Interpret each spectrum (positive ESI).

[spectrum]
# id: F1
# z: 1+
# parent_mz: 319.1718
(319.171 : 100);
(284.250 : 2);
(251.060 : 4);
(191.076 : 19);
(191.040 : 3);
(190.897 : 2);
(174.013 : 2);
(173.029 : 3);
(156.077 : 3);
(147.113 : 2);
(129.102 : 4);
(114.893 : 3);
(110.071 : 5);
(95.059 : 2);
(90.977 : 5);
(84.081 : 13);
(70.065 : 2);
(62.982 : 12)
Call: Low-mass fragments fit 156.077 C6H10N3O2+, 110.071 C5H8N3+, 84.081 C5H10N+. Possible markers: 110.071 (histidine immonium), 84.081 (lysine or pipecolate immonium). Formula: undetermined. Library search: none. Eluted at 15 s.

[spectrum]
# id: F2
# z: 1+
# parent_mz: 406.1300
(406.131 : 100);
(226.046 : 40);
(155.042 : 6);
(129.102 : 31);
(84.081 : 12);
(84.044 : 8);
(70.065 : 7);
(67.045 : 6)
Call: [M+Na]+ of C14H25NO11; a weak lead is Gal.beta.1-4GlcNAc, CC(=O)NC1C(O)OC(CO)C(OC2OC(CO)C(O)C(O)C2O)C1O or something close to it. A better scan would help confirm this. Estimated probability 0.53. Eluted at 20 s.
Candidates for C14H25NO11 [M+Na]+, with the chance of each: 0.12 Glycan Lacto-N-biose, CC(=O)NC1C(O)OC(CO)C(O)C1OC1OC(CO)C(O)C(O)C1O; 0.06 CC(=O)NC1C(CO)OC(O)C(O)C1OC1OC(CO)C(O)C(O)C1O; 0.05 CC(=O)NC1C(O)OC(CO)C(O)C1OC1(CO)OC(CO)C(O)C1O; 0.04 GlcNAcbeta1-3Galbeta, CC(=O)NC1C(OC2C(O)C(O)OC(CO)C2O)OC(CO)C(O)C1O; 0.03 Gal.beta.1-4GlcNAc, CC(=O)NC1C(O)OC(CO)C(OC2OC(CO)C(O)C(O)C2O)C1O; 0.70 none of these

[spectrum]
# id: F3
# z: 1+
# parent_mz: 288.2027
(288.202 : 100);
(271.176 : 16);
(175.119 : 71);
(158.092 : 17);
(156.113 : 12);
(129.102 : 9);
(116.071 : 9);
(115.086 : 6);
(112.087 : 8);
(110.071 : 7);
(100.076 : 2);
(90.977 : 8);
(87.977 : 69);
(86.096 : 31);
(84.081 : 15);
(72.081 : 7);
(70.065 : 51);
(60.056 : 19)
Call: Losses from the precursor: NH3 to 271.176. [M+H]+ of C12H25N5O3; a weak lead is CCC(C)C(NC(=O)C(N)CCCN=C(N)N)C(=O)O or something close to it. Class: Carboxylic acids and derivatives. Estimated probability 0.66. Eluted at 20 s.
Candidates for C12H25N5O3 [M+H]+, with the chance of each: 0.23 Arginylleucine, CC(C)CC(NC(=O)C(N)CCCNC(=N)N)C(=O)O; 0.03 CCC(C)C(NC(=O)C(N)CCCN=C(N)N)C(=O)O; 0.74 none of these

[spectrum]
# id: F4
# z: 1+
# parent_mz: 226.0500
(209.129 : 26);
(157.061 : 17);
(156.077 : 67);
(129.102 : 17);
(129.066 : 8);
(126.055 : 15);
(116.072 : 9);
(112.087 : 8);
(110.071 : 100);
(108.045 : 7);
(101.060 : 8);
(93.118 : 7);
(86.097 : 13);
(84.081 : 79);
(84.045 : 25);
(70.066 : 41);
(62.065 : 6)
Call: Low-mass fragments fit 110.071 C5H8N3+, 84.045 C4H6NO+, 70.066 C4H8N+. Possible markers: 110.071 (histidine immonium), 84.045 (glutamate or glutamine fragment), 70.066 (proline immonium). Formula: undetermined. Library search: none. Eluted at 22 s.

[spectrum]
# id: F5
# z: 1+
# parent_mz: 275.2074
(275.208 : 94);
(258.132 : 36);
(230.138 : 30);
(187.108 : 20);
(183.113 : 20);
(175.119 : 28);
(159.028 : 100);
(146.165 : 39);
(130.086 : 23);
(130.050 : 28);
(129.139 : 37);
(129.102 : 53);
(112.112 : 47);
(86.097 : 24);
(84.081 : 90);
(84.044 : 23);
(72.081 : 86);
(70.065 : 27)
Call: Losses from the precursor: C5H7NO3 to 146.165. C12H27N4O3+; most likely C12H26N4O3 as [M+H]+. No structure assigned. Class: Carboxylic acids and derivatives. Estimated probability 0.98. Eluted at 23 s.
Candidates for C12H26N4O3 [M+H]+, with the chance of each: 0.28 NCCCNCCCCNC(=O)CCC(N)C(=O)O; 0.10 NCCCCNCCCNC(=O)CCC(N)C(=O)O (in silico); 0.62 none of these

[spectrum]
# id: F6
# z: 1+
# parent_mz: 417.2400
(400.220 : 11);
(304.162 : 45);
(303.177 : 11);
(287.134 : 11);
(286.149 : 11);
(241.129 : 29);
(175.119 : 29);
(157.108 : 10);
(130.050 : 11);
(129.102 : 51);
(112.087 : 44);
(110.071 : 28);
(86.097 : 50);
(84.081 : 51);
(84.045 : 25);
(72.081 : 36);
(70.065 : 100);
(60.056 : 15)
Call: Low-mass fragments fit 129.102 C6H13N2O+, 84.081 C5H10N+, 70.065 C4H8N+. Possible markers: 84.081 (lysine or pipecolate immonium), 70.065 (proline immonium). Formula: undetermined. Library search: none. Eluted at 28 s.

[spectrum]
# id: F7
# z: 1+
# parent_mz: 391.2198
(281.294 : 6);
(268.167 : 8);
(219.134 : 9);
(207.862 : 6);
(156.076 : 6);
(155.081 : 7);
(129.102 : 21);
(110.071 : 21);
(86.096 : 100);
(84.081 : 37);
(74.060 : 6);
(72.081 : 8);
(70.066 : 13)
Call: Low-mass fragments fit 110.071 C5H8N3+, 86.096 C5H12N+, 84.081 C5H10N+. Possible markers: 110.071 (histidine immonium), 86.096 (leucine or isoleucine immonium), 84.081 (lysine or pipecolate immonium). Formula: undetermined. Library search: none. Eluted at 30 s.

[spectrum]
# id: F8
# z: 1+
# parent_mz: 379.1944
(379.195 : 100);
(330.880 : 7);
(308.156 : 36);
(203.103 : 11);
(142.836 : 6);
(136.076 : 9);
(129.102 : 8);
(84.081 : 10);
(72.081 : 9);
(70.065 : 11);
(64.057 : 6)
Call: Tentative composition C16H28N4NaO5+. This ion alone may not settle the call. Estimated probability 0.85. Eluted at 32 s.

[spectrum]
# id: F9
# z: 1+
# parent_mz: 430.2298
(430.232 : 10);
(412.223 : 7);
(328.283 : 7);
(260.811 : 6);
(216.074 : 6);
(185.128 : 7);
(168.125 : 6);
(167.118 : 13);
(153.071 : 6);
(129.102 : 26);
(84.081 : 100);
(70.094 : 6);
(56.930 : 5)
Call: Low-mass fragments fit 167.118 C9H15N2O+, 129.102 C6H13N2O+, 84.081 C5H10N+. Possible markers: 84.081 (lysine or pipecolate immonium). Formula: undetermined. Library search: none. Eluted at 54 s.

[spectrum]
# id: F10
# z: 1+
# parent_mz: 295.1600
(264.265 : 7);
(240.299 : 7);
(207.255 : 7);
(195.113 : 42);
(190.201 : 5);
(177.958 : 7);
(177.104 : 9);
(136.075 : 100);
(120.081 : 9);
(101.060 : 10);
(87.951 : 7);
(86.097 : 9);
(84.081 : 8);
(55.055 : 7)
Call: Low-mass fragments fit 136.075 C8H10NO+, 120.081 C8H10N+, 86.097 C5H12N+. Possible markers: 136.075 (tyrosine immonium). Formula: undetermined. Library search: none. Eluted at 125 s.

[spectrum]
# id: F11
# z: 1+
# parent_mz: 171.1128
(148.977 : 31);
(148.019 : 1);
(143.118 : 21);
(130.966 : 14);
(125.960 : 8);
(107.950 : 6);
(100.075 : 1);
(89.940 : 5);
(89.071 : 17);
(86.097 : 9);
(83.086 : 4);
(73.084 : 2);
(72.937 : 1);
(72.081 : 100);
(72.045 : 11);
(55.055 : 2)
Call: Losses from the precursor: CO to 143.118. C8H15N2O2+; most likely C8H14N2O2 as [M+H]+. No structure assigned. Estimated probability 0.71. Eluted at 129 s.
Candidates for C8H14N2O2 [M+H]+, with the chance of each: 0.10 2-methyl-5-propan-2-yl-2,5-dihydropyrazine-3,6-diol, CC1N=C(O)C(C(C)C)N=C1O; 0.04 3-(2-methylpropyl)piperazine-2,5-dione, CC(C)CC1NC(=O)CNC1=O; 0.86 none of these

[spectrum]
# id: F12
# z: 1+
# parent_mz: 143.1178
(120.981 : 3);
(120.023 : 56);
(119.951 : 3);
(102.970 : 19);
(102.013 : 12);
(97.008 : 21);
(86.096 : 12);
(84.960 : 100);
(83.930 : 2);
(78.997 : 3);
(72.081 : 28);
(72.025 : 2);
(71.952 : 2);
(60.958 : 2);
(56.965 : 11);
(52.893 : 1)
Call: C7H15N2O+; most likely C7H14N2O as [M+H]+. No structure assigned. Much of the strong signal is not assigned to this ion. Eluted at 130 s.

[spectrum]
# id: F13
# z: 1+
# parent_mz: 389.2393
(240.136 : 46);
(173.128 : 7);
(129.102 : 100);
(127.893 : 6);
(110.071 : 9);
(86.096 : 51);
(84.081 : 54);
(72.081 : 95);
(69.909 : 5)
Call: C17H33N4O6+; most likely C17H32N4O6 as [M+H]+. No structure assigned. Estimated probability 0.84. Eluted at 139 s.

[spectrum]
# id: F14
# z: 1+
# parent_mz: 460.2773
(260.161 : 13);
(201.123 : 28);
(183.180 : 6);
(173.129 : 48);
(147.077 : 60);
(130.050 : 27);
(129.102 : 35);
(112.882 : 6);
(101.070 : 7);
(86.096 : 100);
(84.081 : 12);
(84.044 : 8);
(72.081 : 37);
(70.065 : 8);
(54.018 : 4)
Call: C20H38N5O7+; most likely C20H37N5O7 as [M+H]+. No structure assigned. Estimated probability 0.82. Eluted at 140 s.

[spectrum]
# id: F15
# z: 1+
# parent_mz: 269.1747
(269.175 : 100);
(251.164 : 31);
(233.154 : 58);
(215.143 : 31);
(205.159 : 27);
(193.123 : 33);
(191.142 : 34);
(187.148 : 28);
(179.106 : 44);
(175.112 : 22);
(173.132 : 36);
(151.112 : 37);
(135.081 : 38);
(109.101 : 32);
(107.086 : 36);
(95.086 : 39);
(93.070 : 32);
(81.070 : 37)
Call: Losses from the precursor: H2O to 251.164, 2 H2O to 233.154, 3 H2O to 215.143, CH2O2 + H2O to 205.159. Low-mass fragments fit 151.112 C10H15O+, 135.081 C9H11O+, 95.086 C7H11+. Formula: undetermined. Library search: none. Eluted at 141 s.

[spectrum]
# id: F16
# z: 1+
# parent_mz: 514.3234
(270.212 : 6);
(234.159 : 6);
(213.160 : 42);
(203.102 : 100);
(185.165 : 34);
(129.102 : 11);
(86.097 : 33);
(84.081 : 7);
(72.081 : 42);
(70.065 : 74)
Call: Tentative composition C24H44N5O7+. Estimated probability 0.74. Eluted at 154 s.

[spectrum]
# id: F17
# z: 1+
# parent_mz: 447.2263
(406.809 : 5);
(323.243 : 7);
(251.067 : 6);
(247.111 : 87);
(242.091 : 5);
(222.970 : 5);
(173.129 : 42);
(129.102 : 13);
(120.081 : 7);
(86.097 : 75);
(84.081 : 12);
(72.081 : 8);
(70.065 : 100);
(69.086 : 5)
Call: Tentative composition C19H35N4O6S+. Estimated probability 0.66. Eluted at 159 s.

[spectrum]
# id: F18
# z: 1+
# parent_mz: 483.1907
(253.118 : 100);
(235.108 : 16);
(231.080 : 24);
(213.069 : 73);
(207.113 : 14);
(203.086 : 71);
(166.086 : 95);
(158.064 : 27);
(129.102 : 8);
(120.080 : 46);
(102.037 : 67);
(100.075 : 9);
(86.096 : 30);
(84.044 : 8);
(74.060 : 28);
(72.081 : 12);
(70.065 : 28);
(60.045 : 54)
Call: Tentative composition C21H31N4O7S+. Estimated probability 0.80. Eluted at 165 s.

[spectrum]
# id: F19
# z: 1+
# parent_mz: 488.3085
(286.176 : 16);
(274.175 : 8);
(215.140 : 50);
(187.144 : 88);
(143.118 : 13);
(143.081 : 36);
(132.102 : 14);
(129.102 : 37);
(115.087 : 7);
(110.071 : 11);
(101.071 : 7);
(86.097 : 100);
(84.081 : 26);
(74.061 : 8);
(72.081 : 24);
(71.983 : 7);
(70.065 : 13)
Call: Tentative composition C22H42N5O7+. This ion alone may not settle the call. Estimated probability 0.52. Eluted at 170 s.

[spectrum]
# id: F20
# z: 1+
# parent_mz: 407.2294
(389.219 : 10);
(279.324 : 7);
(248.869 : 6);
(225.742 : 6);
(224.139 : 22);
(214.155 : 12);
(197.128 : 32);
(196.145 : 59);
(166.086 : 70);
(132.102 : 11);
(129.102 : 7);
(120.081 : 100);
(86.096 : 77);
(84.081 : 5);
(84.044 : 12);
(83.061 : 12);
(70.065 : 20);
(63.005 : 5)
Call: [M+H]+ of C20H30N4O5; a weak lead is Gln-Ile-Phe, CCC(C)C(NC(=O)C(N)CCC(N)=O)C(=O)NC(Cc1ccccc1)C(=O)O or something close to it. Class: Polypeptides. Estimated probability 0.52. Eluted at 177 s.
Candidates for C20H30N4O5 [M+H]+, with the chance of each: 0.26 Gln-Ile-Phe, CCC(C)C(NC(=O)C(N)CCC(N)=O)C(=O)NC(Cc1ccccc1)C(=O)O; 0.08 Gln-Leu-Phe, CC(C)CC(NC(=O)C(N)CCC(N)=O)C(=O)NC(Cc1ccccc1)C(=O)O; 0.66 none of these

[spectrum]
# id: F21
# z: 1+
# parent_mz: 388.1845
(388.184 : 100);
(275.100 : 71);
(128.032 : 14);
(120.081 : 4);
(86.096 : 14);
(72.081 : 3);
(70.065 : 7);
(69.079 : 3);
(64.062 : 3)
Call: [M+Na]+ of C18H27N3O5; a weak lead is Ser-Leu-Phe, CC(C)CC(NC(=O)C(N)CO)C(=O)NC(Cc1ccccc1)C(=O)O or something close to it. Class: Polypeptides. This ion alone may not settle the call. Estimated probability 0.52. Eluted at 179 s.

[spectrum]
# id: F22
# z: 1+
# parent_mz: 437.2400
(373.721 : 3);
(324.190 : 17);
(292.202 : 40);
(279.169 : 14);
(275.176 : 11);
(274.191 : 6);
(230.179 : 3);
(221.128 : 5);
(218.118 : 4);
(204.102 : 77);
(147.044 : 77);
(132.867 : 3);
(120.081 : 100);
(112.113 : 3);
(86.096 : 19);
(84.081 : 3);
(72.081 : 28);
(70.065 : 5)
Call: C21H33N4O6+; most likely C21H32N4O6 as [M+H]+. No structure assigned. A better scan would help confirm this. Estimated probability 0.72. Eluted at 181 s.

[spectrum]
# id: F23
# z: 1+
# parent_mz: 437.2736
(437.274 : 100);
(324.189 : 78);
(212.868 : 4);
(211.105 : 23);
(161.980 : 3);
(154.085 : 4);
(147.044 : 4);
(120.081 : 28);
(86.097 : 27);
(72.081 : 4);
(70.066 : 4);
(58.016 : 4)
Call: C20H38N4NaO5+; most likely C20H38N4O5 as [M+Na]+. No structure assigned. A better scan would help confirm this. Estimated probability 0.75. Eluted at 185 s.

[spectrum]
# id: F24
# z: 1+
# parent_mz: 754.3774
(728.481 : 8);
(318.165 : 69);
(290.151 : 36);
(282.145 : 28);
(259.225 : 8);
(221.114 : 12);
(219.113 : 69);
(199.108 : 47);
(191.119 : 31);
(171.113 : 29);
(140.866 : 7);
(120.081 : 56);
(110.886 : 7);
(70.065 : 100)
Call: Low-mass fragments fit 171.113 C8H15N2O2+, 120.081 C8H10N+, 70.065 C4H8N+. Possible markers: 120.081 (phenylalanine immonium), 70.065 (proline immonium). Formula: undetermined. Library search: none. Eluted at 187 s.

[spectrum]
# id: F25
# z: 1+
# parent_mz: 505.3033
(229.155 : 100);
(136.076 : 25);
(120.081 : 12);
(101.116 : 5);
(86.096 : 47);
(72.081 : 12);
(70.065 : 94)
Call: [M+H]+ of C26H40N4O6; a weak lead is CCC(C)C(NC(=O)C1CCCN1C(=O)C(NC(=O)C(N)Cc1ccc(O)cc1)C(C)CC)C(=O)O or something close to it. Estimated probability 0.53. Eluted at 187 s.

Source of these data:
Source: Rattus
Acquired on: Q Exactive
Preparation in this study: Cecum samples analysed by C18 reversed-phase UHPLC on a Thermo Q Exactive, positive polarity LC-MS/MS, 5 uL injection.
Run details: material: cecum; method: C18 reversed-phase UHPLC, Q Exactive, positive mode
Data set: SEED - Rat Cecum
MassIVE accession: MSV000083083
